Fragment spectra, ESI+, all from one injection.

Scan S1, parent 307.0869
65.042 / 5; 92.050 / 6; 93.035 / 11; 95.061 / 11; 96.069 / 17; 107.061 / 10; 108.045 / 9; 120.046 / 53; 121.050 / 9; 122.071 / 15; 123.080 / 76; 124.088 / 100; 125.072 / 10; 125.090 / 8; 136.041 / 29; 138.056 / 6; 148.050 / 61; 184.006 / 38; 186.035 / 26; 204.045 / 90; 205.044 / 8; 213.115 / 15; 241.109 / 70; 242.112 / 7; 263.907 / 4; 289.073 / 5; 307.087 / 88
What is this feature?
Likely Cc1cc(C)nc(NS(=O)(=O)c2ccc(NC=O)cc2)n1 (C13H14N4O3S, [M+H]+). Likely class: Benzene and substituted derivatives. (p = 0.73). Elutes at 231 s.
Fragment ions: 307.087 = C13H15N4O3S+ precursor; 289.073 = C13H13N4O2S+ (loss of H2O); 241.109 = C13H13N4O+ (loss of H2O2S); 213.115 = C12H13N4+ (loss of CH2O3S); 205.044 = C10H9N2OS+ (loss of C3H6N2O2); 204.045 = C6H10N3O3S+ (loss of C7H5N); 184.006 = C7H6NO3S+ from *S(=O)(=O)c1ccc(NC=O)cc1; 148.050 = C7H6N3O+ (loss of C6H9NO2S); 138.056 = C7H8NO2+ (loss of C6H7N3OS); 124.088 = C6H10N3+ from *Nc1nc(C)cc(C)n1; 123.080 = C8H11O+ (loss of C5H4N4O2S); 122.071 = C6H8N3+ from *Nc1nc(C)cc(C)n1; 108.045 = C6H6NO+ (loss of C7H9N3O2S); 107.061 = C6H7N2+ from *c1nc(C)cc(C)n1; 95.061 = C5H7N2+; 92.050 = C6H6N+
Chance of each structure for C13H14N4O3S [M+H]+: Cc1cc(C)nc(NS(=O)(=O)c2ccc(NC=O)cc2)n1, p=73%; other, p=27%

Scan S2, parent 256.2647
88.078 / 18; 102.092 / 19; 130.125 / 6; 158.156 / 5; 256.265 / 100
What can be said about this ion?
Ion C16H34NO+, likely [M+H]+ of C16H33NO; structure open. Elutes at 496 s.

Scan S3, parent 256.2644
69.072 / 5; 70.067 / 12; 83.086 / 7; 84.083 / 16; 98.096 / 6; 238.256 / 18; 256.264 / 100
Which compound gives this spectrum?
Composition C16H34NO+; not identified further. A better scan would help confirm this. Elutes at 548 s.

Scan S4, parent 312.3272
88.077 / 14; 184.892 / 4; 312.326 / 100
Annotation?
Composition C20H42NO+; not identified further. A better scan would help confirm this. Elutes at 556 s.

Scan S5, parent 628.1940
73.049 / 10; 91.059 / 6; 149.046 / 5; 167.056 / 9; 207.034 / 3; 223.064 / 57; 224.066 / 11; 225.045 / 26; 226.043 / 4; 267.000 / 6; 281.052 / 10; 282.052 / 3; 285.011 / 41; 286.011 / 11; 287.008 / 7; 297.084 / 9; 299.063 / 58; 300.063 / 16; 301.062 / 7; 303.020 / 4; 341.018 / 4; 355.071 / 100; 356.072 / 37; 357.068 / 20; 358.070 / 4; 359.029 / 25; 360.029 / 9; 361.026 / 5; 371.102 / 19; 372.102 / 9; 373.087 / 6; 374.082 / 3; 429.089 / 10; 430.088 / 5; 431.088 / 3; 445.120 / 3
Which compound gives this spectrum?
Reads as siloxane background ion. (p = 0.95). Elutes at 563 s.

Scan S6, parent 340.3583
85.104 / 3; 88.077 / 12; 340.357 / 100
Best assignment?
Tentative composition C22H46NO+. (p = 0.72). Elutes at 590 s.
Fragment ions: 340.357 = C22H46NO+ precursor; 88.077 = C4H10NO+

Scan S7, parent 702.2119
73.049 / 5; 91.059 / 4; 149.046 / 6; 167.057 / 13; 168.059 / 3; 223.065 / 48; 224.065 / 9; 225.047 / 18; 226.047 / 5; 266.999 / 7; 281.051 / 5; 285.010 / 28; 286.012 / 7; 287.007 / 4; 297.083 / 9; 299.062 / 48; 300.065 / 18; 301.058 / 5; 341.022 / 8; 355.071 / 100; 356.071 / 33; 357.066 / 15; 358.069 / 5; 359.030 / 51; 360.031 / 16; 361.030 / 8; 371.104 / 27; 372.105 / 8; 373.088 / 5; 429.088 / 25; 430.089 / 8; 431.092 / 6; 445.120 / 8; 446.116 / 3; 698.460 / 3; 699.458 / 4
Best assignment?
Reads as siloxane background ion. (p = 0.95). Elutes at 592 s.

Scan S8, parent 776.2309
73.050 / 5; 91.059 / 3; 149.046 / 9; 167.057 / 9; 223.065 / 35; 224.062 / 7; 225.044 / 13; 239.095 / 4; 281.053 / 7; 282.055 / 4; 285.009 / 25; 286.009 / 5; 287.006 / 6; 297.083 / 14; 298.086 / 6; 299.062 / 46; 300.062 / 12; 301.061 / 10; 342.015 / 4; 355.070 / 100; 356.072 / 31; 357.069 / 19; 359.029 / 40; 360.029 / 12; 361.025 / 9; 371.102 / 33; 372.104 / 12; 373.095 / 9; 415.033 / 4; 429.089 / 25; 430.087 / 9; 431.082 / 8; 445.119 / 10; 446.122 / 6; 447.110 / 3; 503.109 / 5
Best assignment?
Reads as siloxane background ion. (p = 0.95). Elutes at 620 s.

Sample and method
Acquired on: impact
Study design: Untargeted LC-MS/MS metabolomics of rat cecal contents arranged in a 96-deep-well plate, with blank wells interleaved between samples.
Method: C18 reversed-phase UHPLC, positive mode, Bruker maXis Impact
Run type: blank
Repository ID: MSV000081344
